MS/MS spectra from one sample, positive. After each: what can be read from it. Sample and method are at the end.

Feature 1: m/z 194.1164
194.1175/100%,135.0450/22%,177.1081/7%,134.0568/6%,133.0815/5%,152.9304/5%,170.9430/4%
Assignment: Best ion formula, uncertain: C11H16NO2+. It comes off at 625 s.

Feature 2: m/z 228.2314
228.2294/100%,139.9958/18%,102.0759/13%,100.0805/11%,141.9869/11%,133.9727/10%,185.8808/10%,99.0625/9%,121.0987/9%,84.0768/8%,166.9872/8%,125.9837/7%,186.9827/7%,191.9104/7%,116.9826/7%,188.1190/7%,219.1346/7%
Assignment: Best ion formula, uncertain: C14H30NO+. Possibly formed in the source. It comes off at 626 s.

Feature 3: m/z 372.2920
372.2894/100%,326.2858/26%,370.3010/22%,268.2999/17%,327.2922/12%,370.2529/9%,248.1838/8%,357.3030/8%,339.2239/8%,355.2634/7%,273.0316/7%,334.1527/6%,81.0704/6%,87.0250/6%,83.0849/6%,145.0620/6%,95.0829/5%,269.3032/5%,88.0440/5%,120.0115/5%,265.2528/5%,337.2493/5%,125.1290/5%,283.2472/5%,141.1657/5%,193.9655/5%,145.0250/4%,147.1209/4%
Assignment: Best ion formula, uncertain: C21H42NO2S+. It comes off at 629 s.

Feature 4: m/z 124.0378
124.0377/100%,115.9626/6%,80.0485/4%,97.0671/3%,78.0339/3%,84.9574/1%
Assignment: Precursor loses CO2 to 80.0485. Small ions: 80.0485 C5H6N+, 78.0339 C5H4N+. It comes off at 635 s.

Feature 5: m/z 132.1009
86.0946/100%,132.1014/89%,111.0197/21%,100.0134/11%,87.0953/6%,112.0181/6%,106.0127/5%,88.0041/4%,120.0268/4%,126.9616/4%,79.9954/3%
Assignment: Best ion formula, uncertain: C6H14NO2+. A better scan would help confirm this. It comes off at 639 s.

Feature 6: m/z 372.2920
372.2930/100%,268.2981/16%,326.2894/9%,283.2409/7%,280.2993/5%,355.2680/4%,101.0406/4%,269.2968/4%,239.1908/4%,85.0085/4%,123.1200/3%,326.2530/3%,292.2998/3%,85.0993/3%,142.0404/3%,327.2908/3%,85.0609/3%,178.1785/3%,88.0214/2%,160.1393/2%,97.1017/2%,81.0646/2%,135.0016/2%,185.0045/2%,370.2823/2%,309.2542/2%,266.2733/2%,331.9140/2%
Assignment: Best ion formula, uncertain: C21H42NO2S+. It comes off at 640 s.

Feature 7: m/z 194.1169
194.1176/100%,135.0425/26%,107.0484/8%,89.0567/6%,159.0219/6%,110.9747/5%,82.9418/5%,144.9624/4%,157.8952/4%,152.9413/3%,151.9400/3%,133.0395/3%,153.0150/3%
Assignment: Composition C11H16NO2+; not identified further. It comes off at 640 s.

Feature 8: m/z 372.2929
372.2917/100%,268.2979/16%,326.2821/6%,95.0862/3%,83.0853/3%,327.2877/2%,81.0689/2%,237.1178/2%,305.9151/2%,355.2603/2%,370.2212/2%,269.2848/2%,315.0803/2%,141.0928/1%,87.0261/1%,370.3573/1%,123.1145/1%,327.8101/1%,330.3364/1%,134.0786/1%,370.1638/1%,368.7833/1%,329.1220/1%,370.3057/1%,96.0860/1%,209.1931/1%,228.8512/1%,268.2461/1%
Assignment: Best ion formula, uncertain: C21H42NO2S+. Estimated probability 0.58. It comes off at 641 s.
Assigned peaks: 81.0689 C6H9+; 83.0853 C6H11+; 87.0261 C4H7S+; 268.2979 C18H38N+; 372.2917 C21H42NO2S+ (precursor)
Possible structures for C21H41NO2S [M+H]+ (probability): 0.22 2-(octadec-9-enylamino)-3-sulfanylpropanoic acid, CCCCCCCCC=CCCCCCCCCNC(CS)C(=O)O; 0.78 other

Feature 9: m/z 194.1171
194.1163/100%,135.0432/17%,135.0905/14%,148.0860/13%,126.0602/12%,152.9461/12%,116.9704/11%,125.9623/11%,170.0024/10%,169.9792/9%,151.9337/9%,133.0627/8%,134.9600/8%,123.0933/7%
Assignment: Best ion formula, uncertain: C11H16NO2+. It comes off at 642 s.

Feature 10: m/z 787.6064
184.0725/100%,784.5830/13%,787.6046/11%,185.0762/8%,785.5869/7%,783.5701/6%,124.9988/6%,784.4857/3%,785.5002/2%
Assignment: Best ion formula, uncertain: C44H85NO8P+. What was isolated is the M+1 isotope of that ion. Estimated probability 0.79. It comes off at 642 s.

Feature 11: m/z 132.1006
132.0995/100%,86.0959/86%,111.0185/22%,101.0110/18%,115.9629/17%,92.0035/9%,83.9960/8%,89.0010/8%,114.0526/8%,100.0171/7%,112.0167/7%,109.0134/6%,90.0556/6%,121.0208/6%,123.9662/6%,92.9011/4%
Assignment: Precursor loses CH2O2 to 86.0959. Small ions: 86.0959 C5H12N+. Often a marker: 86.0959 (leucine or isoleucine immonium); isomers are possible. It comes off at 642 s.

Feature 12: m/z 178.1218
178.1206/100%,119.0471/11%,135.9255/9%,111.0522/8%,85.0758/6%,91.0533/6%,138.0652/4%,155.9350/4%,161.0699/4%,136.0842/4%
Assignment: Composition C11H16NO+; not identified further. A better scan would help confirm this. It comes off at 643 s.

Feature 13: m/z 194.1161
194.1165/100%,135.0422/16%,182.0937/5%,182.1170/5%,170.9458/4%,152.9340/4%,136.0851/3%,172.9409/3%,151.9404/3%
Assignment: Best ion formula, uncertain: C11H16NO2+. A better scan would help confirm this. It comes off at 644 s.

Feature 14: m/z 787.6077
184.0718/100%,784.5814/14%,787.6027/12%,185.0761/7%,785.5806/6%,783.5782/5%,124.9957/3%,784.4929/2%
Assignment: Best ion formula, uncertain: C44H85NO8P+. What was isolated is the M+1 isotope of that ion. Estimated probability 0.77. It comes off at 644 s.

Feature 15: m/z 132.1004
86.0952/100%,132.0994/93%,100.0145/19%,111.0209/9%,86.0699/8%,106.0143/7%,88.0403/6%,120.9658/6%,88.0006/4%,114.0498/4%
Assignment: Precursor loses CH2O2 to 86.0952. Small ions: 86.0952 C5H12N+, 86.0699 C3H8N3+. Often a marker: 86.0952 (leucine or isoleucine immonium); isomers are possible. It comes off at 644 s.

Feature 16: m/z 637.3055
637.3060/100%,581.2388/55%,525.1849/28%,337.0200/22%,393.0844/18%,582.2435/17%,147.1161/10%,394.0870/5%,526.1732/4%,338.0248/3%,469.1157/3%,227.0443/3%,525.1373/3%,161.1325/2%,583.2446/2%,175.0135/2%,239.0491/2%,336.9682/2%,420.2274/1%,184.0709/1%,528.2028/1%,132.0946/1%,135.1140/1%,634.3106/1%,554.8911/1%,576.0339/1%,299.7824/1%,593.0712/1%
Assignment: Best ion formula, uncertain: C33H51O8P2+. Estimated probability 0.58. It comes off at 646 s.
Assigned peaks: 147.1161 C11H15+; 161.1325 C12H17+; 227.0443 C10H12O4P+; 393.0844 C15H23O8P2+; 469.1157 C21H27O8P2+; 581.2388 C29H43O8P2+; 637.3060 C33H51O8P2+ (precursor)
Possible structures for C33H50O8P2 [M+H]+ (probability): 0.28 CC(C)(C)c1ccc(OP2(=O)OCC3(CO2)COP(=O)(Oc2ccc(C(C)(C)C)cc2C(C)(C)C)OC3)c(C(C)(C)C)c1; 0.72 other

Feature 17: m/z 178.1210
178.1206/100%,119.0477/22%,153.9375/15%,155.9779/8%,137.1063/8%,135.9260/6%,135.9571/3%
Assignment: Composition C11H16NO+; not identified further. A better scan would help confirm this. It comes off at 647 s.

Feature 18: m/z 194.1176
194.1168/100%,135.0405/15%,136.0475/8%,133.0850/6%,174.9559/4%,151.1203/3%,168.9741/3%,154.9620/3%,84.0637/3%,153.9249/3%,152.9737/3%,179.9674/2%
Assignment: Composition C11H16NO2+; not identified further. A better scan would help confirm this. It comes off at 647 s.

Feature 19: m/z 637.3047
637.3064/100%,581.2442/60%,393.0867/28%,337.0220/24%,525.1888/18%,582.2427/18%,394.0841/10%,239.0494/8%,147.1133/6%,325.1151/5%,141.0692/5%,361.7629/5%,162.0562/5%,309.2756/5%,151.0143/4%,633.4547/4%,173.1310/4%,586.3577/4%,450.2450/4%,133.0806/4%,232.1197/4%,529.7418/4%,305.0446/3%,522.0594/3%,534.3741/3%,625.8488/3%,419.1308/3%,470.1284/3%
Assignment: Small ions: 173.1310 C13H17+, 141.0692 C11H9+. It comes off at 647 s.

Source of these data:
Species: Mus musculus
MS platform: maXis
Data set: CalTech murine model autism study
Repository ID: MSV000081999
